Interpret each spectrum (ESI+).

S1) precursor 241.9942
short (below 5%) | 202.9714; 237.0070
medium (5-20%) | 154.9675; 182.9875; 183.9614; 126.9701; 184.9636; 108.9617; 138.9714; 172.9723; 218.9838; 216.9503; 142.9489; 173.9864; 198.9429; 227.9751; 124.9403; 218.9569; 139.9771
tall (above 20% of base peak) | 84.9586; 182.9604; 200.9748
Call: Likely inorganic or metal-containing ion. RT 0.7 min.

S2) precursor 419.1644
short (below 5%) | 248.0972; 291.1038; 123.0478; 336.0959; 175.0726
medium (5-20%) | 235.0965 [C13H15O4+]; 203.0704 [C12H11O3+]; 331.1127; 190.0640; 247.1002; 383.1438; 315.0894 [C17H15O6+]; 351.1208 [C21H19O5+]; 187.0771 [C12H11O2+]; 265.1071 [C14H17O5+ (piece *C1OCC2C(c3cc(OC)c(O)c(OC)c3)OCC12)]; 168.0735; 206.0913; 343.1258; 218.0866; 145.0631 [C10H9O+]; 174.0654; 323.1347; 339.1262 [C20H19O5+]; 81.0348 [C5H5O+]; 107.0495 [C7H7O+]; 161.0587 [C10H9O2+]; 351.1884; 352.1282; 319.0870; 191.0706 [C11H11O3+]; 159.0792 [C11H11O+]
tall (above 20% of base peak) | 205.0853 [C12H13O3+]; 217.0863 [C13H13O3+]; 167.0716 [C9H11O3+]; 173.0607 [C11H9O2+]; 330.1090
Call: Likely syringaresinol, COc1cc(C2OCC3C(c4cc(OC)c(O)c(OC)c4)OCC23)cc(OC)c1O (C22H26O8, [M+H]+). This scan alone may not settle the call. RT 6.4 min.
Ranked candidates for C22H26O8 [M+H]+: syringaresinol, COc1cc(C2OCC3C(c4cc(OC)c(O)c(OC)c4)OCC23)cc(OC)c1O, p=0.75 | none of these, p=0.25

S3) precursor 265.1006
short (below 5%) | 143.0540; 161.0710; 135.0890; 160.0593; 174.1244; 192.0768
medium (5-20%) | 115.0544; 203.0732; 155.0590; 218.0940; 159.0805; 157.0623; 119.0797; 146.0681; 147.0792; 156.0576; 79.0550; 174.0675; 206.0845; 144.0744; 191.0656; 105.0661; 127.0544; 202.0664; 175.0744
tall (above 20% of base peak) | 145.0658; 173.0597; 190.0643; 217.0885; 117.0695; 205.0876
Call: Likely calcium adduct ion: CaC12H19NO3+. RT 6.4 min.

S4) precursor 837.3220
short (below 5%) | 420.1721; 236.0968; 206.0902; 223.0957 [C12H15O4+]; 371.1470; 173.0783; 370.1270; 219.0977; 247.1424; 267.1103
medium (5-20%) | 330.1061; 266.1111; 383.1543 [C15H27O11+]; 402.1746; 217.0872 [C13H13O3+]; 369.1273 [C28H17O+]; 167.0670; 419.1750; 247.0949 [C14H15O4+]; 331.1170 [C18H19O6+]
tall (above 20% of base peak) | 265.1082 [C14H17O5+]; 401.1584 [C22H25O7+]; 205.0865 [C12H13O3+]; 235.0966 [C13H15O4+]
Call: Ion formula C44H53O16+; adduct and structure open. This scan alone may not settle the call. RT 6.5 min.
Ranked candidates for C22H26O8 [2M+H]+: syringaresinol, COc1cc(C2OCC3C(c4cc(OC)c(O)c(OC)c4)OCC23)cc(OC)c1O, p=0.30 | none of these, p=0.70

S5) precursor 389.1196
short (below 5%) | 325.1072; 229.0492; 233.1560; 150.0644; 193.1438; 307.0894; 175.0394; 313.0928; 92.0597; 196.0722; 309.1072
medium (5-20%) | 149.0583 [C9H9O2+]; 195.0671 [C10H11O4+]; 145.0276 [C9H5O2+]; 178.0583; 121.0635 [C8H9O+]; 137.0566
tall (above 20% of base peak) | 177.0553 [C10H9O3+]
Call: Ion formula probably C20H21O8+. RT 7.5 min.

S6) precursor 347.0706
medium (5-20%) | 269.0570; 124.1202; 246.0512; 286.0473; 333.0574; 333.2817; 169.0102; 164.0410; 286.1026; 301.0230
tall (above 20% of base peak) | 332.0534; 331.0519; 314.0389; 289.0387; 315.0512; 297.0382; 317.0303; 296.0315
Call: Likely metal adduct ion. RT 8.8 min.

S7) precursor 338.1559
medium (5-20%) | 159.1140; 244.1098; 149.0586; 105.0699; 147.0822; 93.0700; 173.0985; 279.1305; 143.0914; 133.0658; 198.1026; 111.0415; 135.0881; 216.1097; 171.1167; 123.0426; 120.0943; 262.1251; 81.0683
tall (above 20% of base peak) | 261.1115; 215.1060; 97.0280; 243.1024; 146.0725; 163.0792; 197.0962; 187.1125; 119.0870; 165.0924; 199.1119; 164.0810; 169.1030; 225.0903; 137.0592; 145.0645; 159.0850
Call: Likely calcium adduct ion: CaC18H27O2Na+. RT 9.4 min.

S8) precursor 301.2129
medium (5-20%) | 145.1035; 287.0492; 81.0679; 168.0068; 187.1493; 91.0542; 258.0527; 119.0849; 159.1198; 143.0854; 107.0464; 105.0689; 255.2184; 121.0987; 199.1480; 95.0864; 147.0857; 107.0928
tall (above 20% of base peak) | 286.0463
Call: Ion formula probably C20H29O2+. Some main peaks are unassigned, so the spectrum may be mixed. RT 9.6 min.

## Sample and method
Mass spectrometer: micrOTOF-Q II
Run type: pooled QC
Study: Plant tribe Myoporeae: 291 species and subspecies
